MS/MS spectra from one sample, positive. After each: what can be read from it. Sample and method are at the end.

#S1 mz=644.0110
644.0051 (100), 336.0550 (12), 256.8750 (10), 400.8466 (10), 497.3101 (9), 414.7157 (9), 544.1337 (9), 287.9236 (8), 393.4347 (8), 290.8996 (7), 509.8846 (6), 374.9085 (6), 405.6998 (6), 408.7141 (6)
Reads as inorganic or metal-containing ion. Eluted at 2.1 min.

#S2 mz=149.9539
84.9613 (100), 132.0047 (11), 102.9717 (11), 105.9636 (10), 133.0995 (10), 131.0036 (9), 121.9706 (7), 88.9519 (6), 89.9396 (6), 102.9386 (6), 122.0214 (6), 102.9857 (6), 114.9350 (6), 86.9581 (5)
Reads as inorganic or metal-containing ion. Eluted at 2.6 min.

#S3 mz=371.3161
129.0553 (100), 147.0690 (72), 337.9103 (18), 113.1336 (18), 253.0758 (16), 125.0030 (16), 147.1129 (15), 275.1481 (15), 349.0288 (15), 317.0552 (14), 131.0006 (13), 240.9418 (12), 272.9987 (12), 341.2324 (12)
Ion formula C22H43O4+; adduct and structure open. Some main peaks are unassigned, so the spectrum may be mixed. Eluted at 1.8 min.

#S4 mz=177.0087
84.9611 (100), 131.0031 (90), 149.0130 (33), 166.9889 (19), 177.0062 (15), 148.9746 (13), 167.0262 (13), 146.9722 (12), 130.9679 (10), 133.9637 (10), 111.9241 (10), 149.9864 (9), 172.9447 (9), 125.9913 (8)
Reads as inorganic or metal-containing ion. Eluted at 2.0 min.

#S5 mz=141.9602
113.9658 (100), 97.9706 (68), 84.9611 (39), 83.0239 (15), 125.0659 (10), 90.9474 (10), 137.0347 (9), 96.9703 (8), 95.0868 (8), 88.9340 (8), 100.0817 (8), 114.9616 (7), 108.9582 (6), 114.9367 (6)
Reads as inorganic or metal-containing ion. Eluted at 2.5 min.

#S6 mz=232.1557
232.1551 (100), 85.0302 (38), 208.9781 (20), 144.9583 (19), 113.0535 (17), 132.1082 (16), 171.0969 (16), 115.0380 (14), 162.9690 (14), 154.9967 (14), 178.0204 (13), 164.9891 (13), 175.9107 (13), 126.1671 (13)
Best ion formula, uncertain: C11H22NO4+. A better scan would help confirm this. Some main peaks are unassigned, so the spectrum may be mixed. Eluted at 2.4 min.

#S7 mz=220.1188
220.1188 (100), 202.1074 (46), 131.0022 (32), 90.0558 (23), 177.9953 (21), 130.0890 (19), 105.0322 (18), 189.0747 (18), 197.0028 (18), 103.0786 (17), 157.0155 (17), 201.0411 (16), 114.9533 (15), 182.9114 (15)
Ion formula C9H18NO5+; adduct and structure open. A better scan would help confirm this. Some main peaks are unassigned, so the spectrum may be mixed. Eluted at 2.8 min.

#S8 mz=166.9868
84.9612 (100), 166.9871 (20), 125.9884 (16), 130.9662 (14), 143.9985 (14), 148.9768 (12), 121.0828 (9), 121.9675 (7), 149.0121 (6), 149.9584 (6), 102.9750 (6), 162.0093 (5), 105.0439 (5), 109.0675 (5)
Reads as inorganic or metal-containing ion. Eluted at 2.6 min.

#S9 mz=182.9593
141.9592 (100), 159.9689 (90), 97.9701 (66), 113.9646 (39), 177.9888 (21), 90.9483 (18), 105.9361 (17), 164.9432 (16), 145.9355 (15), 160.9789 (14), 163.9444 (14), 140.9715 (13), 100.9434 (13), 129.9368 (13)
Reads as inorganic or metal-containing ion. Eluted at 2.4 min.

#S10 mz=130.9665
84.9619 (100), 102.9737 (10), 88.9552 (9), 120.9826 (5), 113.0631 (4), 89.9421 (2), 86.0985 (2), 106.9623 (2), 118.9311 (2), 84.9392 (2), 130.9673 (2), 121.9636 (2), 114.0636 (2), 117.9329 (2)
Reads as inorganic or metal-containing ion. A better scan would help confirm this. Eluted at 2.2 min.

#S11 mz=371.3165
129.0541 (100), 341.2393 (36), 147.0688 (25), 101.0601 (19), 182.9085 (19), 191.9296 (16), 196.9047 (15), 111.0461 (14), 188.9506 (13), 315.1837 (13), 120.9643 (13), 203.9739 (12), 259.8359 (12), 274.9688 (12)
Best ion formula, uncertain: C22H43O4+. Some main peaks are unassigned, so the spectrum may be mixed. Eluted at 2.3 min.

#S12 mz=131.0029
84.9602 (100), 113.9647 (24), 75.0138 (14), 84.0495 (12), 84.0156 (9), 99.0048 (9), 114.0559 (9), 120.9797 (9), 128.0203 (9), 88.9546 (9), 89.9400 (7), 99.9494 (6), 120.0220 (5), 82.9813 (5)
Reads as inorganic or metal-containing ion. Eluted at 2.8 min.

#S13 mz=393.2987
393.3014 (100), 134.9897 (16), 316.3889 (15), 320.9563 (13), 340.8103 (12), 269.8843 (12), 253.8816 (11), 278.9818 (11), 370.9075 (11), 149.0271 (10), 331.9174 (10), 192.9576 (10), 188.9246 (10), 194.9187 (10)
Ion formula C22H42NaO4+; adduct and structure open. Another ion of the same compound would help confirm this. Some main peaks are unassigned, so the spectrum may be mixed. Eluted at 1.8 min.

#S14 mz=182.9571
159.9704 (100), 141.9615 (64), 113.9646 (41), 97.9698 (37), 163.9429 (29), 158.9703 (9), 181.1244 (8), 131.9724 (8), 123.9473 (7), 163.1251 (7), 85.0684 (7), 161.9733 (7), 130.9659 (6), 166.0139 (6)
Reads as inorganic or metal-containing ion. Eluted at 2.2 min.

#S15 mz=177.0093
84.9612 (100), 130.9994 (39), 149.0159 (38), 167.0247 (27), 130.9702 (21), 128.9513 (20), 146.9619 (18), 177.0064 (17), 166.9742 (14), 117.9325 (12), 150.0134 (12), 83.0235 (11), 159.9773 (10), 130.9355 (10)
Reads as iron adduct ion (FeC4H11NO3+). Eluted at 2.5 min.

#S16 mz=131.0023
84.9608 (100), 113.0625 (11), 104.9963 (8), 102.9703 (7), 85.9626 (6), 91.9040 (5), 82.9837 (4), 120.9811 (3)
Reads as inorganic or metal-containing ion. Eluted at 2.3 min.

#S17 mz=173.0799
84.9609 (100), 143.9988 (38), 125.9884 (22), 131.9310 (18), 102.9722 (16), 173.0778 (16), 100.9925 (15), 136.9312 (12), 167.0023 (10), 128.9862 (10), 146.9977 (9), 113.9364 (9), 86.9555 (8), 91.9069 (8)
Reads as inorganic or metal-containing ion. Eluted at 2.3 min.

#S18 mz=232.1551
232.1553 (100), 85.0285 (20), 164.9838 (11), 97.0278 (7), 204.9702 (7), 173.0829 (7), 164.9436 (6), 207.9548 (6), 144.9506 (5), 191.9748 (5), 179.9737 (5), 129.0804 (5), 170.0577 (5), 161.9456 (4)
Best ion formula, uncertain: C11H22NO4+. A better scan would help confirm this. Eluted at 2.8 min.

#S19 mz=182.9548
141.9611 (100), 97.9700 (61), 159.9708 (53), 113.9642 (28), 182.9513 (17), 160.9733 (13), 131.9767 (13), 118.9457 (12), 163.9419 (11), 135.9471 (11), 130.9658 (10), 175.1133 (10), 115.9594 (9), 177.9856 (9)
Reads as inorganic or metal-containing ion. Eluted at 2.6 min.

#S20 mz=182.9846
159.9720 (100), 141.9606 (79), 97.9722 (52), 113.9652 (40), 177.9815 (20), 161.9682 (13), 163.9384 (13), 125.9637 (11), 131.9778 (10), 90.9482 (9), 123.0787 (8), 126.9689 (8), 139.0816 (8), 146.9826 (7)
Reads as inorganic or metal-containing ion. Eluted at 1.9 min.

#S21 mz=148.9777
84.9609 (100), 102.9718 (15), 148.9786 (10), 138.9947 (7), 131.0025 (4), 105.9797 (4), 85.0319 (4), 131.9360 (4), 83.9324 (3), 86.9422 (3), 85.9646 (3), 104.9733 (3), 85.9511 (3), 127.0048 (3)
Reads as iron adduct ion (FeC2H7NO3+). Eluted at 2.5 min.

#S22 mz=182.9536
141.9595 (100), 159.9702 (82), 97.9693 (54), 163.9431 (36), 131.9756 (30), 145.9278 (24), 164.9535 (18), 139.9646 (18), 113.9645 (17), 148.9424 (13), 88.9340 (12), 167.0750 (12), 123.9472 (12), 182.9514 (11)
Reads as inorganic or metal-containing ion. Eluted at 2.2 min.

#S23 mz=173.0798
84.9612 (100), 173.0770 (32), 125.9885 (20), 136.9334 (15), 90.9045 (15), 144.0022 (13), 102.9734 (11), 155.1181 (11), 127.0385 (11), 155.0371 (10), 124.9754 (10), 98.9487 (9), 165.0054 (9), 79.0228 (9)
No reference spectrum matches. Formula: undetermined. Mass differences fit C2H6O to 127.0385. Eluted at 1.8 min.

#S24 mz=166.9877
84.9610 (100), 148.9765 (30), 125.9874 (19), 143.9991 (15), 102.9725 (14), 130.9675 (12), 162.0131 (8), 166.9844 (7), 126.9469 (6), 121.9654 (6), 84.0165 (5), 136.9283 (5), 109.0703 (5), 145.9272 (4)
Reads as inorganic or metal-containing ion. Eluted at 2.2 min.

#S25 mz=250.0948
136.0640 (100, C7H8N2O+•), 250.0955 (32, C10H12N5O3+ precursor), 105.0349 (14, C7H5O+ (loss of C3H7N5O2)), 125.0156 (12), 110.9797 (10), 118.9213 (10), 209.9440 (9), 232.9180 (9), 119.0344 (8), 137.0676 (8), 138.9705 (8), 109.1015 (8), 136.1176 (8), 185.9341 (8)
Ion C10H12N5O3+, likely [M+H]+ of C10H11N5O3; structure open. A better scan would help confirm this. Eluted at 1.9 min.

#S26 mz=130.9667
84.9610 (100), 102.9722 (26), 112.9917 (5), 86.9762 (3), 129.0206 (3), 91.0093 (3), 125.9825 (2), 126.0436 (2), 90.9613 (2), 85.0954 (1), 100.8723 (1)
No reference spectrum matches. Formula: undetermined. Mass differences fit CO to 102.9722, CH2O2 to 84.9610. Eluted at 1.8 min.

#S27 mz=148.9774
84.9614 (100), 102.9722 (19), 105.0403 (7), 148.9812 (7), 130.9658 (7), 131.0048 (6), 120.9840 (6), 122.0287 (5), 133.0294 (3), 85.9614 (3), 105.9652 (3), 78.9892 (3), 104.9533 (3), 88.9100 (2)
Reads as iron adduct ion (FeC2H7NO3+). Eluted at 1.9 min.

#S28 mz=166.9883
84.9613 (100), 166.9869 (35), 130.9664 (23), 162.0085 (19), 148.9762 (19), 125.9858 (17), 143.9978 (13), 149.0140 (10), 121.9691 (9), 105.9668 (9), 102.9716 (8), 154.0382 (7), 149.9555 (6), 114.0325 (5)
Reads as inorganic or metal-containing ion. Eluted at 1.9 min.

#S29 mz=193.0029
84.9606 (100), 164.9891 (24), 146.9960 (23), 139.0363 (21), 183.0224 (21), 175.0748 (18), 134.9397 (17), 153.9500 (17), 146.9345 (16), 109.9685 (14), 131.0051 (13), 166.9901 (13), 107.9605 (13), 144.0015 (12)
Reads as inorganic or metal-containing ion. Eluted at 2.3 min.

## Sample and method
Sample origin: Mus musculus
Acquired on: maXis 4G
Preparation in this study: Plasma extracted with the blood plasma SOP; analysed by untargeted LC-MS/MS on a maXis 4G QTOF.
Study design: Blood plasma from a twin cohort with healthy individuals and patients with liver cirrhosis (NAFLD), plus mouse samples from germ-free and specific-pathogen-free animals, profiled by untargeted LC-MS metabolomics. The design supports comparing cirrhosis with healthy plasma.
Group: germ-free mouse
Title: Nobel twin study blood plasma
